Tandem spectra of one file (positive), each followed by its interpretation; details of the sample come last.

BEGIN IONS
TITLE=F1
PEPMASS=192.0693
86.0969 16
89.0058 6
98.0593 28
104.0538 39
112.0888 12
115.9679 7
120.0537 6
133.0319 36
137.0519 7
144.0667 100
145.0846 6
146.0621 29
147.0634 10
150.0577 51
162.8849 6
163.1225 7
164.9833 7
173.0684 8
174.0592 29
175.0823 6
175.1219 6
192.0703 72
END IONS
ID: Likely formula C7H13NO3S ([M+H]+, ion C7H14NO3S+). Likely class: Carboxylic acids and derivatives. A better scan would help confirm this. RT = 3.1 min.
Peak formulas, by exact mass: m/z 192.0703 C7H14NO3S+ precursor; m/z 174.0592 C7H12NO2S+; m/z 150.0577 C5H12NO2S+; m/z 144.0667 C6H10NO3+; m/z 133.0319 C5H9O2S+; m/z 104.0538 C4H10NS+; m/z 98.0593 C5H8NO+; m/z 89.0058 C3H5OS+; m/z 86.0969 C5H12N+
Chance of each structure for C7H13NO3S [M+H]+: N-acetyl-dl-methionine, CSCCC(NC(C)=O)C(=O)O 32%; 2-(butanoylamino)-3-sulfanylpropanoic acid, CCCC(=O)NC(CS)C(=O)O 16%; none of these 52%

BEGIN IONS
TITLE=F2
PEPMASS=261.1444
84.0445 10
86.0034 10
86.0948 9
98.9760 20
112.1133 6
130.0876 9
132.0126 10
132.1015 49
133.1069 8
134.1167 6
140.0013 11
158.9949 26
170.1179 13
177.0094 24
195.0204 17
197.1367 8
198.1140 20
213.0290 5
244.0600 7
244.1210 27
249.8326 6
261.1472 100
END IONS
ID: Neutral losses: C5H7NO3 to 132.1015. Low-mass fragments fit 170.1179 C9H16NO2+, 84.0445 C4H6NO+. No confident formula. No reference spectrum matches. RT = 3.1 min

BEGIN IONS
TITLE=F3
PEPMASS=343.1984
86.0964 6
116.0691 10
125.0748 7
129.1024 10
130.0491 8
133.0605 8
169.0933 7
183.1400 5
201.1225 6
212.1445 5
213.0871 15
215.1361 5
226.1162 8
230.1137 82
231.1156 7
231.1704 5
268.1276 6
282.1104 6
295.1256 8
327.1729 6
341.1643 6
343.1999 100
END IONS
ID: Ion formula probably C15H27N4O5+. The call may need more than this one scan. RT = 3.2 min.
Peak formulas, by exact mass: m/z 343.1999 C15H27N4O5+ precursor; m/z 231.1704 C11H23N2O3+; m/z 230.1137 C9H16N3O4+; m/z 213.0871 C9H13N2O4+; m/z 133.0605 C4H9N2O3+; m/z 129.1024 C6H13N2O+; m/z 86.0964 C5H12N+

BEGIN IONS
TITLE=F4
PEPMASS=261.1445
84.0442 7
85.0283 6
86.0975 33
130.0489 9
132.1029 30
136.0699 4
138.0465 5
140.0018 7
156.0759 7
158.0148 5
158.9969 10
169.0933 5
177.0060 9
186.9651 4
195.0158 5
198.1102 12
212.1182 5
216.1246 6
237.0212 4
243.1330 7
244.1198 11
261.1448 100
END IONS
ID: The ion is C11H21N2O5+. RT = 3.0 min

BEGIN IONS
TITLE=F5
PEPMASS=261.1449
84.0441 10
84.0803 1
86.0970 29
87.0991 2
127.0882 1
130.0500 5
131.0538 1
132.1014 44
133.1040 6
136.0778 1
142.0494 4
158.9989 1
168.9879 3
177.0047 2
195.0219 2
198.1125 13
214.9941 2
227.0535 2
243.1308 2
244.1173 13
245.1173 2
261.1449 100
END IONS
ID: Tentatively 2-[[(4S)-4-amino-4-carboxybutanoyl]amino]hexanoic acid, CCCCC(NC(=O)CCC(N)C(=O)O)C(=O)O or a related isomer (C11H20N2O5, [M+H]+). Likely class: Carboxylic acids and derivatives. RT = 3.2 min.
Peak formulas, by exact mass: m/z 261.1449 C11H21N2O5+ precursor; m/z 244.1173 C11H18NO5+; m/z 198.1125 C10H16NO3+; m/z 142.0494 C6H8NO3+; m/z 132.1014 C6H14NO2+; m/z 130.0500 C5H8NO3+; m/z 86.0970 C5H12N+; m/z 84.0441 C4H6NO+
Chance of each structure for C11H20N2O5 [M+H]+: gamma-Glutamylleucine, CC(C)CC(NC(=O)CCC(N)C(=O)O)C(=O)O 30%; gamma-Glu-Ile, CCC(C)C(NC(=O)CCC(N)C(=O)O)C(=O)O 15%; 2-[[(4S)-4-amino-4-carboxybutanoyl]amino]hexanoic acid, CCCCC(NC(=O)CCC(N)C(=O)O)C(=O)O 8%; none of these 47%

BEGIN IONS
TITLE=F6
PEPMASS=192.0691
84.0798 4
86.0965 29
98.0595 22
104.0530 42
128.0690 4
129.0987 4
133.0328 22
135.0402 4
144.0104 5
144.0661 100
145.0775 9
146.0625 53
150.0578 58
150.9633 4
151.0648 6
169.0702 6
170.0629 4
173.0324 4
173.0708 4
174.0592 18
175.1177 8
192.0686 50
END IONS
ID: Likely formula C7H13NO3S ([M+H]+, ion C7H14NO3S+). Likely class: Carboxylic acids and derivatives. A better scan would help confirm this. RT = 3.1 min.
Peak formulas, by exact mass: m/z 192.0686 C7H14NO3S+ precursor; m/z 174.0592 C7H12NO2S+; m/z 150.0578 C5H12NO2S+; m/z 144.0661 C6H10NO3+; m/z 133.0328 C5H9O2S+; m/z 104.0530 C4H10NS+; m/z 98.0595 C5H8NO+; m/z 86.0965 C5H12N+
Chance of each structure for C7H13NO3S [M+H]+: N-acetyl-dl-methionine, CSCCC(NC(C)=O)C(=O)O 32%; 2-(butanoylamino)-3-sulfanylpropanoic acid, CCCC(=O)NC(CS)C(=O)O 16%; none of these 52%

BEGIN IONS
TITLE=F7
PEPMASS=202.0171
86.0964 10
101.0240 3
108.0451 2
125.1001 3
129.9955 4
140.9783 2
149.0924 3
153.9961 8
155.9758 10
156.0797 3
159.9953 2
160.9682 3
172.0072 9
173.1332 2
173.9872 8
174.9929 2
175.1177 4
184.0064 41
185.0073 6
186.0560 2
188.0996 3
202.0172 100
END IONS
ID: Likely formula C7H7NO4S ([M+H]+, ion C7H8NO4S+). RT = 3.2 min.
Peak formulas, by exact mass: m/z 202.0172 C7H8NO4S+ precursor; m/z 184.0064 C7H6NO3S+; m/z 172.0072 C6H6NO3S+; m/z 153.9961 C6H4NO2S+; m/z 129.9955 C4H4NO2S+; m/z 108.0451 C6H6NO+; m/z 101.0240 C4H5O3+
Chance of each structure for C7H7NO4S [M+H]+: 4-Sulfamoylbenzoic acid, NS(=O)(=O)c1ccc(C(=O)O)cc1 26%; none of these 74%

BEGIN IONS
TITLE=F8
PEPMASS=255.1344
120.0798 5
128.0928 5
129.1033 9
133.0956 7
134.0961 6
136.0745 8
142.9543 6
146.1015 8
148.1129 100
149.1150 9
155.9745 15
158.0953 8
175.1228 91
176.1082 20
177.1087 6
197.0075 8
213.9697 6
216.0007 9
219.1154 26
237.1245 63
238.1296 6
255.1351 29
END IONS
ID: Tentatively pyrraline, NC(CCCCn1c(C=O)ccc1CO)C(=O)O (C12H18N2O4, [M+H]+). A better scan would help confirm this. RT = 3.1 min.
Peak formulas, by exact mass: m/z 255.1351 C12H19N2O4+ precursor; m/z 237.1245 C12H17N2O3+; m/z 175.1228 C11H15N2+; m/z 148.1129 C10H14N+; m/z 134.0961 C9H12N+; m/z 129.1033 C6H13N2O+
Chance of each structure for C12H18N2O4 [M+H]+: pyrraline, NC(CCCCn1c(C=O)ccc1CO)C(=O)O 56%; none of these 44%

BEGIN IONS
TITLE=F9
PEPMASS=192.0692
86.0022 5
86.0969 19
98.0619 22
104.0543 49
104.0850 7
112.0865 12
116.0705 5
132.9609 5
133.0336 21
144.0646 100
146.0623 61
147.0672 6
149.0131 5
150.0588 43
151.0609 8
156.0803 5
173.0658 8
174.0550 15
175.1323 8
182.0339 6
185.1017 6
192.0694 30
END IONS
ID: The ion is C7H14NO3S+. A better scan would help confirm this. RT = 3.1 min

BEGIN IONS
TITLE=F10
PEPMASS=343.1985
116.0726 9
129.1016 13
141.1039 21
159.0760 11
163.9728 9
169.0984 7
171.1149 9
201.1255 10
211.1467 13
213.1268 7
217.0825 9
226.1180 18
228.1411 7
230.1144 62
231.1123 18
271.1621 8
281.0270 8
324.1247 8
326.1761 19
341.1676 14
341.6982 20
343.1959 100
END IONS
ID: Low-mass fragments fit 159.0760 C6H11N2O3+. No confident formula. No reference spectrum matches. RT = 3.1 min

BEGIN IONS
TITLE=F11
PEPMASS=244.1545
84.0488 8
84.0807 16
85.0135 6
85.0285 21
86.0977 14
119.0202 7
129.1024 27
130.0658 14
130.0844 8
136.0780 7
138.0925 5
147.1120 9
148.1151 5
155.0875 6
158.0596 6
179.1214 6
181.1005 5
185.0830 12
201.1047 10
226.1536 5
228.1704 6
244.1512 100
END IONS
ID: Low-mass fragments fit 85.0285 C4H5O2+, 84.0807 C5H10N+. No confident formula. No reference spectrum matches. RT = 3.2 min

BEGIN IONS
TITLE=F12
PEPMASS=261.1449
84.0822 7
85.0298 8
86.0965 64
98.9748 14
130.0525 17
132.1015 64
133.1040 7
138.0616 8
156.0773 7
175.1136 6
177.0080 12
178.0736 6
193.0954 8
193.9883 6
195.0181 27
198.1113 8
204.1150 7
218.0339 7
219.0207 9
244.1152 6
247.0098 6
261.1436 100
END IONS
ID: Tentatively gamma-Glutamylleucine, CC(C)CC(NC(=O)CCC(N)C(=O)O)C(=O)O or a related isomer (C11H20N2O5, [M+H]+). Likely class: Carboxylic acids and derivatives. RT = 3.1 min.
Peak formulas, by exact mass: m/z 261.1436 C11H21N2O5+ precursor; m/z 132.1015 C6H14NO2+; m/z 130.0525 C8H6N2+•; m/z 86.0965 C5H12N+
Chance of each structure for C11H20N2O5 [M+H]+: gamma-Glutamylleucine, CC(C)CC(NC(=O)CCC(N)C(=O)O)C(=O)O 23%; gamma-Glu-Ile, CCC(C)C(NC(=O)CCC(N)C(=O)O)C(=O)O 15%; 2-[[(4S)-4-amino-4-carboxybutanoyl]amino]hexanoic acid, CCCCC(NC(=O)CCC(N)C(=O)O)C(=O)O 4%; none of these 58%

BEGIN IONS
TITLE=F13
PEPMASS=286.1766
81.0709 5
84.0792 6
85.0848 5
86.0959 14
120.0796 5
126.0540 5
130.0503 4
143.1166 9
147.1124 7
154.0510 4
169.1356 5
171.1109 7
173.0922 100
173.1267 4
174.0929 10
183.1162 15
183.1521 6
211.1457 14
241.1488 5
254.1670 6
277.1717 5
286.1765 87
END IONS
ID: Likely formula C13H23N3O4 ([M+H]+, ion C13H24N3O4+). Likely class: Carboxylic acids and derivatives. RT = 3.3 min.
Peak formulas, by exact mass: m/z 286.1765 C13H24N3O4+ precursor; m/z 173.0922 C7H13N2O3+; m/z 154.0510 C7H8NO3+; m/z 147.1124 C6H15N2O2+; m/z 130.0503 C5H8NO3+; m/z 86.0959 C5H12N+; m/z 81.0709 C6H9+
Chance of each structure for C13H23N3O4 [M+H]+: Ile-Pro-Gly, CCC(C)C(N)C(=O)N1CCCC1C(=O)NCC(=O)O 21%; Leu-Pro-Gly, CC(C)CC(N)C(=O)N1CCCC1C(=O)NCC(=O)O 20%; CC(C)CC(N)C(=O)NCC(=O)N1CCCC1C(=O)O 11%; none of these 48%

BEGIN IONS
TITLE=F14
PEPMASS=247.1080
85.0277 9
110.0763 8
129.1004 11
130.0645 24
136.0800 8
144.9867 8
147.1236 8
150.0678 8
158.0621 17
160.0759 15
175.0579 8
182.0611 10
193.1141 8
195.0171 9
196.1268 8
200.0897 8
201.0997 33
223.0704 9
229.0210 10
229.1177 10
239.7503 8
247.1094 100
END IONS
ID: Likely formula C13H14N2O3 ([M+H]+, ion C13H15N2O3+). RT = 3.2 min

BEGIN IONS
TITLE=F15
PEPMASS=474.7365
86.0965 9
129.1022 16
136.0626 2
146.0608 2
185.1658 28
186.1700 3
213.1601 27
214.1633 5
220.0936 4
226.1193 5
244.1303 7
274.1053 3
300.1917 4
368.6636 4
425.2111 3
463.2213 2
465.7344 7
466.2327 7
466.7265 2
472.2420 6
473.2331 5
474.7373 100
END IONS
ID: Low-mass fragments fit 86.0965 C5H12N+. No confident formula. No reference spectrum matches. RT = 3.3 min

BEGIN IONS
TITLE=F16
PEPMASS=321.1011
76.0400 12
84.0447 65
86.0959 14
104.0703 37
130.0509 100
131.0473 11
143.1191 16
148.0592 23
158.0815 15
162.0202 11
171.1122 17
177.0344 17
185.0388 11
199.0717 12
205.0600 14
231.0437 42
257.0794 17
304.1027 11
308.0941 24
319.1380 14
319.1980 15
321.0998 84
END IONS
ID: Low-mass fragments fit 104.0703 C4H10NO2+, 86.0959 C5H12N+, 84.0447 C4H6NO+, 76.0400 C2H6NO2+. No confident formula. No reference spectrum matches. RT = 3.3 min

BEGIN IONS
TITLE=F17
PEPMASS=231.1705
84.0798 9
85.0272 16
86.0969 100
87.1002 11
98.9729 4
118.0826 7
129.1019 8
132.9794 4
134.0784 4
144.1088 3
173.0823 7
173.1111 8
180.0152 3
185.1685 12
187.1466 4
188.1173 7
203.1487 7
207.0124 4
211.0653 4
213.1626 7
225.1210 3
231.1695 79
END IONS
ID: Likely formula C11H22N2O3 ([M+H]+, ion C11H23N2O3+). Likely class: Carboxylic acids and derivatives. A better scan would help confirm this. RT = 3.2 min.
Peak formulas, by exact mass: m/z 231.1695 C11H23N2O3+ precursor; m/z 129.1019 C6H13N2O+; m/z 86.0969 C5H12N+

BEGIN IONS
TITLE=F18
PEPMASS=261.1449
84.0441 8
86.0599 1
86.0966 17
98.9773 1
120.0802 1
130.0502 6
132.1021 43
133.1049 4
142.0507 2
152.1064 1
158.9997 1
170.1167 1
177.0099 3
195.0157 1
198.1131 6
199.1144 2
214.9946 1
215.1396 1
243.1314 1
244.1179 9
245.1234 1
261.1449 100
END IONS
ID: Tentatively 2-[[(4S)-4-amino-4-carboxybutanoyl]amino]hexanoic acid, CCCCC(NC(=O)CCC(N)C(=O)O)C(=O)O or a related isomer (C11H20N2O5, [M+H]+). Likely class: Carboxylic acids and derivatives. RT = 3.2 min.
Peak formulas, by exact mass: m/z 261.1449 C11H21N2O5+ precursor; m/z 244.1179 C11H18NO5+; m/z 198.1131 C10H16NO3+; m/z 132.1021 C6H14NO2+; m/z 130.0502 C5H8NO3+; m/z 86.0966 C5H12N+; m/z 84.0441 C4H6NO+
Chance of each structure for C11H20N2O5 [M+H]+: gamma-Glutamylleucine, CC(C)CC(NC(=O)CCC(N)C(=O)O)C(=O)O 30%; gamma-Glu-Ile, CCC(C)C(NC(=O)CCC(N)C(=O)O)C(=O)O 15%; 2-[[(4S)-4-amino-4-carboxybutanoyl]amino]hexanoic acid, CCCCC(NC(=O)CCC(N)C(=O)O)C(=O)O 8%; none of these 47%

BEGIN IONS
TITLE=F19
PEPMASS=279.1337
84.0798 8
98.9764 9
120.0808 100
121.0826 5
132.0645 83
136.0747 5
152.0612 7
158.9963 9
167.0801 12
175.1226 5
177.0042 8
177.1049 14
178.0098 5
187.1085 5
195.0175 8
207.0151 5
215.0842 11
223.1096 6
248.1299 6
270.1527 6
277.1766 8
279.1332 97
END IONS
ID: Tentatively NC(Cc1ccccc1)C(=O)N1CC(O)CC1C(=O)O or a related isomer (C14H18N2O4, [M+H]+). RT = 3.1 min

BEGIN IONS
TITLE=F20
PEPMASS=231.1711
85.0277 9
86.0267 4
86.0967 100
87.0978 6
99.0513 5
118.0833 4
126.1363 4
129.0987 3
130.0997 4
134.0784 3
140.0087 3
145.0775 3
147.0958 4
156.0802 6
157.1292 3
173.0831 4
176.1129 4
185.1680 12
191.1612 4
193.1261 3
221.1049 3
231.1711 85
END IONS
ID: Likely formula C11H22N2O3 ([M+H]+, ion C11H23N2O3+). Likely class: Carboxylic acids and derivatives. A better scan would help confirm this. RT = 3.3 min.
Peak formulas, by exact mass: m/z 231.1711 C11H23N2O3+ precursor; m/z 86.0967 C5H12N+; m/z 85.0277 C4H5O2+

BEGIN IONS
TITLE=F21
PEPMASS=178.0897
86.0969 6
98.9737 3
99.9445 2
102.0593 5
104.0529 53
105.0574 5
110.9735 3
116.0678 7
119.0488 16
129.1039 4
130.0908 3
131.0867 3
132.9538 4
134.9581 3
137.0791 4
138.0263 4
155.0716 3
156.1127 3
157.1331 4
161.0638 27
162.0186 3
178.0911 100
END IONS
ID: Neutral losses: NH3 to 161.0638. Tentative formulas, best first: C7H16NO2S+ 0.51. The first would be C7H15NO2S as [M+H]+. Assuming C7H16NO2S+: peaks explained: 161.0638 C7H13O2S+, 104.0529 C4H10NS+, 86.0969 C5H12N+. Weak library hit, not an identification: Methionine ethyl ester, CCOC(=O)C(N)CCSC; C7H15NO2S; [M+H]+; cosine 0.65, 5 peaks. RT = 3.3 min

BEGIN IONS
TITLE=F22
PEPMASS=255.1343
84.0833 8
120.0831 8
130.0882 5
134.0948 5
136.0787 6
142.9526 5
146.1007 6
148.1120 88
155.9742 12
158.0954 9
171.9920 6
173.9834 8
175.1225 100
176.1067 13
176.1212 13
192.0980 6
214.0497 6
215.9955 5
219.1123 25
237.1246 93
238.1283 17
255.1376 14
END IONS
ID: Tentatively pyrraline, NC(CCCCn1c(C=O)ccc1CO)C(=O)O (C12H18N2O4, [M+H]+). A better scan would help confirm this. RT = 3.1 min.
Peak formulas, by exact mass: m/z 237.1246 C12H17N2O3+; m/z 219.1123 C12H15N2O2+; m/z 176.1067 C11H14NO+; m/z 175.1225 C11H15N2+; m/z 148.1120 C10H14N+
Chance of each structure for C12H18N2O4 [M+H]+: pyrraline, NC(CCCCn1c(C=O)ccc1CO)C(=O)O 56%; none of these 44%

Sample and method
Acquired on: maXis
Study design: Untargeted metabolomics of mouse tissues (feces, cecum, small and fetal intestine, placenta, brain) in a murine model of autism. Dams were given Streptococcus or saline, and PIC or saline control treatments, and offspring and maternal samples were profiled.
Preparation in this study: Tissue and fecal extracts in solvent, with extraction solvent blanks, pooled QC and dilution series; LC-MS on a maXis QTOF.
This injection: run type: pooled QC
Study: CalTech murine model autism study
MassIVE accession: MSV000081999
